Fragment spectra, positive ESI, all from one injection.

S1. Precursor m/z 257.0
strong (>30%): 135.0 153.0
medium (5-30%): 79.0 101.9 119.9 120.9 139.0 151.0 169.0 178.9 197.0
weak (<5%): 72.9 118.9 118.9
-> Likely inorganic or metal-containing ion. tR 37 s.

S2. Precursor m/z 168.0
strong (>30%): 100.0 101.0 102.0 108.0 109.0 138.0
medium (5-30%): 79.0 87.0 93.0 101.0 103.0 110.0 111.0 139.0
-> Reads as magnesium adduct ion (MgC5H8N2OS+). tR 104 s.

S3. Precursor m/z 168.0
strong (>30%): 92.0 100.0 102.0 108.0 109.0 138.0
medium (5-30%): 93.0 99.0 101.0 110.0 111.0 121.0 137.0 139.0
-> Reads as magnesium adduct ion (MgC5H8N2OS+). tR 217 s.

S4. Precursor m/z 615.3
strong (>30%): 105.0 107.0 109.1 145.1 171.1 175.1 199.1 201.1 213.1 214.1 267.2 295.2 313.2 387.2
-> Tentative composition C33H43O11+. tR 230 s.

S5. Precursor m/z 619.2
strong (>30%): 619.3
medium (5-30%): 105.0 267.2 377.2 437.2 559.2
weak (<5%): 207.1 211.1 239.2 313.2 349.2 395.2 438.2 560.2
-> Tentative composition C33H40NaO10+. tR 238 s.

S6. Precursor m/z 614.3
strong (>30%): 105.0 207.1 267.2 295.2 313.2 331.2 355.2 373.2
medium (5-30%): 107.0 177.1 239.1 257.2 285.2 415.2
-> Tentative composition C33H44NO10+. tR 238 s.

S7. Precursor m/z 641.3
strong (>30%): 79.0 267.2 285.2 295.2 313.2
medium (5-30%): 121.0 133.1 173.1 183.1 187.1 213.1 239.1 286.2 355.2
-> Tentative composition C35H45O11+. tR 256 s.

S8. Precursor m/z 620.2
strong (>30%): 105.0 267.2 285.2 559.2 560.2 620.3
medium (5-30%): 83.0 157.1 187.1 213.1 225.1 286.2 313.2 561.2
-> Tentative composition C32H39NNaO10+. tR 264 s.

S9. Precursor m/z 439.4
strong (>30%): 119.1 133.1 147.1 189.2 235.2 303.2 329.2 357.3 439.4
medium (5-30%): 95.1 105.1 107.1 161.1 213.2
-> Tentative composition C30H47O2+. tR 282 s.

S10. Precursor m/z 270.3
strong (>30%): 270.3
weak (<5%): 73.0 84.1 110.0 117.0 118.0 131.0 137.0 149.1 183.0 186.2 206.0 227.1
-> Tentative composition C17H36NO+. A better scan would help confirm this. tR 304 s.

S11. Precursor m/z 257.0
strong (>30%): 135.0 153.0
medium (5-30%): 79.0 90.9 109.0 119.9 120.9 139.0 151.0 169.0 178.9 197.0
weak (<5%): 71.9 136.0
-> Likely inorganic or metal-containing ion. tR 502 s.

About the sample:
Instrument: Maxis II HD Bruker q-TOF
Preparation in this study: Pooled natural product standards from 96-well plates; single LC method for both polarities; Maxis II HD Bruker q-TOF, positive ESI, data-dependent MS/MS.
Run type: standard
Study: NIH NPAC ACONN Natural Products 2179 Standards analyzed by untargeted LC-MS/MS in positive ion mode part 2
Tags: Standards, Natural Products, NIH, Spectral libraries, Pure compounds
